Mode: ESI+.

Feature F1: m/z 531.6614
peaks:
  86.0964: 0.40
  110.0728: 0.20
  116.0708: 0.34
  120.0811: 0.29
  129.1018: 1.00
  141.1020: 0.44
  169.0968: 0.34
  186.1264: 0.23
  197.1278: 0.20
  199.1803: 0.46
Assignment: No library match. No confident formula. Fragments with one fitting formula: 120.0811 C8H10N+, 116.0708 C5H10NO2+, 86.0964 C5H12N+. Eluted at 3.8 min.

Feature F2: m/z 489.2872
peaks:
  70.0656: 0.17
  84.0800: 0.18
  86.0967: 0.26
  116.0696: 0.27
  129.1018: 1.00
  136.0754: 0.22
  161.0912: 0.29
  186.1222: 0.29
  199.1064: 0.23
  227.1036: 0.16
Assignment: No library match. No confident formula. Fragments with one fitting formula: 161.0912 C6H13N2O3+, 116.0696 C5H10NO2+, 86.0967 C5H12N+, 84.0800 C5H10N+, 70.0656 C4H8N+. Eluted at 3.8 min.

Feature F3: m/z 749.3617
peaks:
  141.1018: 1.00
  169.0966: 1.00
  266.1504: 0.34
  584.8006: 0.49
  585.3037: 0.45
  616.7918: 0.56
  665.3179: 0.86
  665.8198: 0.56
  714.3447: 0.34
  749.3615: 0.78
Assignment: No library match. No confident formula. Eluted at 3.5 min.

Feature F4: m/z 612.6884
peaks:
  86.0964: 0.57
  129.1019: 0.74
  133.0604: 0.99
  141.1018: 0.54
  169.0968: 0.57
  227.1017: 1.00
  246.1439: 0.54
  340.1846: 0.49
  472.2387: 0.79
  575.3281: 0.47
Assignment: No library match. No confident formula. Fragments with one fitting formula: 86.0964 C5H12N+. Eluted at 3.9 min.

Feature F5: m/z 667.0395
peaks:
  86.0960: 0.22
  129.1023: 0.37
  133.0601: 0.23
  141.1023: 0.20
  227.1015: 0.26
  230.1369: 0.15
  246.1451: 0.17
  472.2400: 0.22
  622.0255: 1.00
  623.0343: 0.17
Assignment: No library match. No confident formula. Fragments with one fitting formula: 86.0960 C5H12N+. Eluted at 3.9 min.

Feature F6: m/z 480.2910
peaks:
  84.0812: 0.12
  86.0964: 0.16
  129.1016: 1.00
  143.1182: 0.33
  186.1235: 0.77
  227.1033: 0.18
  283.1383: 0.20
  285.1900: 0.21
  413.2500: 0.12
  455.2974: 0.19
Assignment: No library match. No confident formula. Fragments with one fitting formula: 86.0964 C5H12N+, 84.0812 C5H10N+. Eluted at 3.8 min.

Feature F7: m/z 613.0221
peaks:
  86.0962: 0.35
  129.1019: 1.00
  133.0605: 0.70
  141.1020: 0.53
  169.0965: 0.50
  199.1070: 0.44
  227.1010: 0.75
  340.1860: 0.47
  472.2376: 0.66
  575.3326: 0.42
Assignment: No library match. No confident formula. Fragments with one fitting formula: 86.0962 C5H12N+. Eluted at 3.9 min.

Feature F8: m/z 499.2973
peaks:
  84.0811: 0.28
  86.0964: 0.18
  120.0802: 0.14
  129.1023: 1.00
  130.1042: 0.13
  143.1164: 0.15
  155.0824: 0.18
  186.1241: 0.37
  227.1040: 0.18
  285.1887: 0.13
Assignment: Tentative composition C21H39N8O6+. The call may need more than this one scan. Eluted at 3.8 min.
Peaks:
- 84.0811 C5H10N+
- 86.0964 C5H12N+
- 120.0802 C8H10N+
- 129.1023 C6H13N2O+
- 155.0824 C7H11N2O2+
- 186.1241 C8H16N3O2+
- 285.1887 C8H25N6O5+

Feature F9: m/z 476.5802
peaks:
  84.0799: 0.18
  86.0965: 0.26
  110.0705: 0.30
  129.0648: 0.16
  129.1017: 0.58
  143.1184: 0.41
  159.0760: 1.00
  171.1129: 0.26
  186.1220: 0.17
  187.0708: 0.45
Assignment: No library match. No confident formula. Fragments with one fitting formula: 86.0965 C5H12N+, 84.0799 C5H10N+. Eluted at 3.7 min.

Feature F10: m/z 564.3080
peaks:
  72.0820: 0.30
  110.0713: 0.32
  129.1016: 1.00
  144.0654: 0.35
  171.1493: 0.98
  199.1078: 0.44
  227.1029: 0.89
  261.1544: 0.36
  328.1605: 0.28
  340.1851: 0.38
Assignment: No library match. No confident formula. Fragments with one fitting formula: 144.0654 C6H10NO3+, 72.0820 C4H10N+. Eluted at 3.5 min.

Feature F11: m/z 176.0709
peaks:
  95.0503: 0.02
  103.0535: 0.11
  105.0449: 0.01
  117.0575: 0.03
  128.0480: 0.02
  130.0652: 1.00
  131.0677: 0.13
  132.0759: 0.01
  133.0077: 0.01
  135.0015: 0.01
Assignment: [M+H]+ of C10H9NO2, probably Indole-3-acetic acid, O=C(O)Cc1c[nH]c2ccccc12. Eluted at 3.9 min.
Peaks:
- 103.0535 C8H7+ (loss of C2H3NO2)
- 130.0652 C9H8N+ indolylmethyl (quinolinium)
Possible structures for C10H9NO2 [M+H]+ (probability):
- Indole-3-acetic acid, O=C(O)Cc1c[nH]c2ccccc12 (71%)
- something else (29%)

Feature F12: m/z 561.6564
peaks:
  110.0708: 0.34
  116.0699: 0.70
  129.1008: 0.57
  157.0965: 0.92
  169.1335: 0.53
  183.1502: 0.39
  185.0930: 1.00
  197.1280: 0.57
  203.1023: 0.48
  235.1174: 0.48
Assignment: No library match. No confident formula. Fragments with one fitting formula: 116.0699 C5H10NO2+. Eluted at 3.7 min.

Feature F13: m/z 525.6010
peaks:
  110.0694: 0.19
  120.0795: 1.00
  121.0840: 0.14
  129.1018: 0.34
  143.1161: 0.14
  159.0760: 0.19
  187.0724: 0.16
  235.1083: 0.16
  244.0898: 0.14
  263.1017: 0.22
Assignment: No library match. No confident formula. Eluted at 3.9 min.

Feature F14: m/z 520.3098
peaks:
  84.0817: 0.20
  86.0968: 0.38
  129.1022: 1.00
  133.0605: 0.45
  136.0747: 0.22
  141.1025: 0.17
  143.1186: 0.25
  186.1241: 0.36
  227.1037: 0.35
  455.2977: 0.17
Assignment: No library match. No confident formula. Fragments with one fitting formula: 86.0968 C5H12N+, 84.0817 C5H10N+. Eluted at 3.7 min.

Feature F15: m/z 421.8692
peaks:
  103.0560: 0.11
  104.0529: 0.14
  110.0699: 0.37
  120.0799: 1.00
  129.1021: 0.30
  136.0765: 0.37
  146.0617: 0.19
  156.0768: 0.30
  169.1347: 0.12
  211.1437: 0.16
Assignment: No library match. No confident formula. Fragments with one fitting formula: 169.1347 C9H17N2O+, 136.0765 C8H10NO+. Eluted at 3.6 min.

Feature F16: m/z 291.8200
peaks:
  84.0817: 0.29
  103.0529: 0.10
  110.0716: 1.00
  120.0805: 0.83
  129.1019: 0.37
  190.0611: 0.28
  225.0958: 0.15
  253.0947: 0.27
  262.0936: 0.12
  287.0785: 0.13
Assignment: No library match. No confident formula. Fragments with one fitting formula: 84.0817 C5H10N+. Eluted at 3.6 min.

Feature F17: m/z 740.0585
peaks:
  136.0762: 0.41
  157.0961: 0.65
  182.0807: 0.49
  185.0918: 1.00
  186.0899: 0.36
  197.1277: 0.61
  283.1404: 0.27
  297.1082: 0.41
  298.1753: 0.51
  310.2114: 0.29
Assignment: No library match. No confident formula. Eluted at 3.8 min.

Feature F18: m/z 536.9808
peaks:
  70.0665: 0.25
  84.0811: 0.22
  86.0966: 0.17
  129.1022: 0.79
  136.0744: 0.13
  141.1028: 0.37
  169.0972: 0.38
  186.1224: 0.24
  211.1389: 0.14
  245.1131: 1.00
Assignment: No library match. No confident formula. Fragments with one fitting formula: 86.0966 C5H12N+, 84.0811 C5H10N+, 70.0665 C4H8N+. Eluted at 3.6 min.

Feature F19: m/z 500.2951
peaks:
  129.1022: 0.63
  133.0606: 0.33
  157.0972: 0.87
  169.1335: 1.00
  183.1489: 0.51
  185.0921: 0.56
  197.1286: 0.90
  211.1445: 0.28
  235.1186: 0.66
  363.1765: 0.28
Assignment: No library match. No confident formula. Eluted at 3.6 min.

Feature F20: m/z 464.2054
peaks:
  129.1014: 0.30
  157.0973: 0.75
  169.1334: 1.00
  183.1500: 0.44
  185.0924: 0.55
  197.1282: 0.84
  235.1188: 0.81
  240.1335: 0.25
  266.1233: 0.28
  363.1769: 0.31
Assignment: Likely 4-hydroxynonenal glutathione, CCCCCC(O)C(CC=O)SCC(NC(=O)CCC(N)C(=O)O)C(=O)NCC(=O)O or a close isomer (C19H33N3O8S, [M+H]+). Class: Carboxylic acids and derivatives. This scan alone may not settle the call. Eluted at 3.7 min.
Peaks:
- 129.1014 C6H13N2O+
- 157.0973 C7H13N2O2+
- 169.1334 C9H17N2O+
- 183.1500 C10H19N2O+
- 185.0924 C8H13N2O3+
- 197.1282 C10H17N2O2+
- 235.1188 C10H19O6+
- 240.1335 C11H18N3O3+
- 266.1233 C10H20NO7+ (loss of C9H14N2OS)
- 363.1769 C15H27N2O8+ (loss of C4H7NS)
Possible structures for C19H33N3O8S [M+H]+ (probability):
- GSHNA, CCCCCC1OC(O)CC1SCC(NC(=O)CCC(N)C(=O)O)C(=O)NCC(=O)O (30%)
- 4-hydroxynonenal glutathione, CCCCCC(O)C(CC=O)SCC(NC(=O)CCC(N)C(=O)O)C(=O)NCC(=O)O (20%)
- CCCCCC(O)CC=C(O)NC(CCC(=O)NC(CS)C(=O)NCC(=O)O)C(=O)O (3%)
- something else (47%)

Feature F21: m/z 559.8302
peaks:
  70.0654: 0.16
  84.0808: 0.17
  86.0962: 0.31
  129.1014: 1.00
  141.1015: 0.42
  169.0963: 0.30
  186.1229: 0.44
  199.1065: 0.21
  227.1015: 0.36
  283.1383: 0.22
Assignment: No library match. No confident formula. Fragments with one fitting formula: 86.0962 C5H12N+, 84.0808 C5H10N+, 70.0654 C4H8N+. Eluted at 4.0 min.

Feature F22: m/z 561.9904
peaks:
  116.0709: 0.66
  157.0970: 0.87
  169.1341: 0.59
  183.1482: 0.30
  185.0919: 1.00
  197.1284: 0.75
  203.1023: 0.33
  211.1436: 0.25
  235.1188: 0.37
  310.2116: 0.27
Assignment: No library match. No confident formula. Fragments with one fitting formula: 116.0709 C5H10NO2+. Eluted at 3.7 min.

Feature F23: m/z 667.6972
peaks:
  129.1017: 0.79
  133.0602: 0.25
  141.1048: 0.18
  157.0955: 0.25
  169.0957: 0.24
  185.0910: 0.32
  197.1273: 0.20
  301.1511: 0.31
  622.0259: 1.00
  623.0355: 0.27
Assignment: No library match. No confident formula. Eluted at 3.6 min.

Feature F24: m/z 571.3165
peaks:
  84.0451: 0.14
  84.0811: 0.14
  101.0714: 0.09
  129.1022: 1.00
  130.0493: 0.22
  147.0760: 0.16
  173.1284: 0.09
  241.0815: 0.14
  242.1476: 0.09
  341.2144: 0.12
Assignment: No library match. No confident formula. Fragments with one fitting formula: 101.0714 C4H9N2O+, 84.0811 C5H10N+, 84.0451 C4H6NO+. Eluted at 3.6 min.

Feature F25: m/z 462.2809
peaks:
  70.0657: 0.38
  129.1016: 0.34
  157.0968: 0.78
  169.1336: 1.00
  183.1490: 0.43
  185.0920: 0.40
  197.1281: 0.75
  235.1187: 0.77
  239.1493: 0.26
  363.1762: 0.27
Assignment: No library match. No confident formula. Fragments with one fitting formula: 70.0657 C4H8N+. Eluted at 3.7 min.

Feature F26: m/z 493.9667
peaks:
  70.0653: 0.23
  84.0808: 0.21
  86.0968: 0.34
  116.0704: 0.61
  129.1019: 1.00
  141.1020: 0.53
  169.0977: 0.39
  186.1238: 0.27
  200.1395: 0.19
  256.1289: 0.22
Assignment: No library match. No confident formula. Fragments with one fitting formula: 116.0704 C5H10NO2+, 86.0968 C5H12N+, 84.0808 C5H10N+, 70.0653 C4H8N+. Eluted at 3.7 min.

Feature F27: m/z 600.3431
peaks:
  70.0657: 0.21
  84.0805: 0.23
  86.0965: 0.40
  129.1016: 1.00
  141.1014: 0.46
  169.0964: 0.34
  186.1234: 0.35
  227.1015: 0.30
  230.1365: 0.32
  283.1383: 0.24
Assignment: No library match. No confident formula. Fragments with one fitting formula: 86.0965 C5H12N+, 84.0805 C5H10N+, 70.0657 C4H8N+. Eluted at 4.0 min.

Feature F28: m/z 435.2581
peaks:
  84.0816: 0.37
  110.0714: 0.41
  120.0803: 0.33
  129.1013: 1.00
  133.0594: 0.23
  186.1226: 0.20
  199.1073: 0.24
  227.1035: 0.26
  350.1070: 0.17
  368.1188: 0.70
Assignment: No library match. No confident formula. Fragments with one fitting formula: 84.0816 C5H10N+. Eluted at 3.6 min.

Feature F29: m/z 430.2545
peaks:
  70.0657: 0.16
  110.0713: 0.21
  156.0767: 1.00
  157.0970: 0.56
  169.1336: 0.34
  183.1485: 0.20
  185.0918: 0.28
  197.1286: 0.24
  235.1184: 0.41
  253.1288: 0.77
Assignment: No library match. Tentative formulas, best first: C20H36N3O7+ (score 0.09, explains 94%). Fragments with one fitting formula: 70.0657 C4H8N+. Eluted at 3.8 min.

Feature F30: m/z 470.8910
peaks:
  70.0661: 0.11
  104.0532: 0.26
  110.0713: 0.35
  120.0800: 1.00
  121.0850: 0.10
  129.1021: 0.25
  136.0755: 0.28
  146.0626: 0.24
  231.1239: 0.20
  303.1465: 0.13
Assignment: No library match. No confident formula. Fragments with one fitting formula: 70.0661 C4H8N+. Eluted at 3.9 min.

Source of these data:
Source given for the study: food metagenome
Mass spectrometer: maXis
Preparation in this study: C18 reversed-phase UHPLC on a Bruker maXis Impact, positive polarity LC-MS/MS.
This injection: method: maXis Impact C18 RP-UHPLC positive mode; setting: food; material: boneless chuck roast
Dataset: GFOP CMI workshop test data
